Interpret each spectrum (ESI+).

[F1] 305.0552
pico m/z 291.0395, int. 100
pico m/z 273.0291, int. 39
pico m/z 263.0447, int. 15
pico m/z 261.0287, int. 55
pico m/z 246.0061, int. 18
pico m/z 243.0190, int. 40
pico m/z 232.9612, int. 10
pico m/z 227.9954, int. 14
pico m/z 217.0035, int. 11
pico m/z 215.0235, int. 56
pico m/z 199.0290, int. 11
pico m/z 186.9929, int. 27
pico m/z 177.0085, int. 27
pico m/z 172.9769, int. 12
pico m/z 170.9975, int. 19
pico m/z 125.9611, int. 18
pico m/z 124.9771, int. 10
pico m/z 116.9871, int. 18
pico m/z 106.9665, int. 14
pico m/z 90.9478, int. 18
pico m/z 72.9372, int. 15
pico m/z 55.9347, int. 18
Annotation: Likely iron adduct ion: FeC10H19NO6+. Estimated probability 0.83. Retention time: 3.1 min. Collision energy 40.

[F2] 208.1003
pico m/z 208.1003, int. 42 C8H18NO3S+ (precursor)
pico m/z 149.0598, int. 31
pico m/z 126.0220, int. 100 C2H8NO3S+ (loss of C6H10)
pico m/z 108.0114, int. 12 C2H6NO2S+ (loss of C6H12O)
pico m/z 107.0492, int. 11 C7H7O+ (loss of CH11NO2S)
pico m/z 105.0700, int. 3
pico m/z 83.0856, int. 24 C6H11+ (loss of C2H7NO3S)
pico m/z 55.0545, int. 11 C4H7+ (loss of C4H11NO3S)
Annotation: [M+H]+ of C8H17NO3S, probably CHES, O=S(=O)(O)CCNC1CCCCC1. Estimated probability 0.75. Retention time: 2.8 min. Collision energy 40.
Ranked candidates for C8H17NO3S [M+H]+: 0.75 CHES, O=S(=O)(O)CCNC1CCCCC1 | 0.25 not listed

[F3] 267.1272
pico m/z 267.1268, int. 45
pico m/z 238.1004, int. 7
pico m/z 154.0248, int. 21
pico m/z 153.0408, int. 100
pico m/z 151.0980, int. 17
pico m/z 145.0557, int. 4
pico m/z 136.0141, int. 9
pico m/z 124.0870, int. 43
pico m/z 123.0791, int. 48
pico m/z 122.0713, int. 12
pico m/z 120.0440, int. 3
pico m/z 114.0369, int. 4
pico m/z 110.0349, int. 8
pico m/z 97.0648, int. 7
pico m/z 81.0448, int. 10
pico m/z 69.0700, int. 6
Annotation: Fragments with one fitting formula: 110.0349 C4H4N3O+, 97.0648 C6H9O+, 81.0448 C4H5N2+, 69.0700 C5H9+. The spectrum may be mixed. Retention time: 2.9 min. Collision energy 40.

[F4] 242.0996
pico m/z 242.0997, int. 100 C9H17NNaO5+ (precursor)
pico m/z 224.0893, int. 6 C9H15NNaO4+ (loss of H2O)
pico m/z 220.1026, int. 1
pico m/z 171.0629, int. 1 C6H12NaO4+ (loss of C3H5NO)
pico m/z 153.0523, int. 5 C6H10NaO3+ (loss of C3H7NO2)
pico m/z 112.0369, int. 5 C3H7NNaO2+ (loss of C6H10O3)
Annotation: [M+Na]+ of C9H17NO5, probably pantothenic acid, CC(C)(CO)C(O)C(=O)NCCC(=O)O. Estimated probability 0.85. Retention time: 3.1 min. Collision energy 40.
Ranked candidates for C9H17NO5 [M+Na]+: 0.85 pantothenic acid, CC(C)(CO)C(O)C(=O)NCCC(=O)O | 0.15 not listed

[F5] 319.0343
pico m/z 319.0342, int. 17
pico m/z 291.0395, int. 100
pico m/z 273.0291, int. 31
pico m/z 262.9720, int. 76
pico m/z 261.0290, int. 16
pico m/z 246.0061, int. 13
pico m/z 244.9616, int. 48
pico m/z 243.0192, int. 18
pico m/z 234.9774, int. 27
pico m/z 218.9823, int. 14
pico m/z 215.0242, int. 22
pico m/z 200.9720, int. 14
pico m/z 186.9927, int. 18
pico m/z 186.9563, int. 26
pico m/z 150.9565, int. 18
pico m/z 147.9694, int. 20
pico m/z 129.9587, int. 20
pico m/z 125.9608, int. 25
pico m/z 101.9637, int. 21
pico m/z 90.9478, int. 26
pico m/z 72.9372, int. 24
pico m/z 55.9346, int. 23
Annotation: Reads as inorganic or metal-containing ion. Estimated probability 0.80. Retention time: 3.1 min. Collision energy 40.

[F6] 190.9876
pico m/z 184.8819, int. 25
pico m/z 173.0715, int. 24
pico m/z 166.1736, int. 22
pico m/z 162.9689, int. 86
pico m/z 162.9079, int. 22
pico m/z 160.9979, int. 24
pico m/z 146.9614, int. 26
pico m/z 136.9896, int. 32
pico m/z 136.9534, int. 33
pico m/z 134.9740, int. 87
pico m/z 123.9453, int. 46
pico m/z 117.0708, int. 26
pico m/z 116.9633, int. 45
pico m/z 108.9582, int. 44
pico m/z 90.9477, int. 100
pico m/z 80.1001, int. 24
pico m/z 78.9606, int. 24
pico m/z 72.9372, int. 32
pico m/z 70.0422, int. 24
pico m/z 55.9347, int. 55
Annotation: Reads as inorganic or metal-containing ion. Estimated probability 0.80. Retention time: 2.8 min. Collision energy 40.

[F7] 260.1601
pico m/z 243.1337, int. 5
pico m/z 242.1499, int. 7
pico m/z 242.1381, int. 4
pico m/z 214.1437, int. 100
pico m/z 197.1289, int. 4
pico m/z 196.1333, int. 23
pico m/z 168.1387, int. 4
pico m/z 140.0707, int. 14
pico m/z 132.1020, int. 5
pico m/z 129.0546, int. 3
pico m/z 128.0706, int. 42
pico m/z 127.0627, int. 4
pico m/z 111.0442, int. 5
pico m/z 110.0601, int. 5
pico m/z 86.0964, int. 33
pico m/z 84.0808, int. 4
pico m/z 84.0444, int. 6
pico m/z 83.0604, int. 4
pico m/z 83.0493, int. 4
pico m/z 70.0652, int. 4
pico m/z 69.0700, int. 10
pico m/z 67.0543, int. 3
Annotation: Composition C11H22N3O4+; not identified further. This ion alone may not settle the call. The spectrum may be mixed. Retention time: 3.0 min. Collision energy 40.

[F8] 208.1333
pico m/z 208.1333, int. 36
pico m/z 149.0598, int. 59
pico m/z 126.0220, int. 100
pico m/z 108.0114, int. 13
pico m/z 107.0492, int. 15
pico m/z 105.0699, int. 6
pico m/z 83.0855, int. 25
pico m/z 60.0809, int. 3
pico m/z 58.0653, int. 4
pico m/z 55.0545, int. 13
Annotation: Ion formula probably C12H18NO2+. The spectrum may be mixed. Retention time: 2.8 min. Collision energy 40.

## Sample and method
Species: Homo sapiens
Instrument: Thermo Q Exactive HF-X Orbitrap
Material: monocytes (cultured cells)
Treatment: beta-glucan
Method: reversed phase C18, positive mode
Sample: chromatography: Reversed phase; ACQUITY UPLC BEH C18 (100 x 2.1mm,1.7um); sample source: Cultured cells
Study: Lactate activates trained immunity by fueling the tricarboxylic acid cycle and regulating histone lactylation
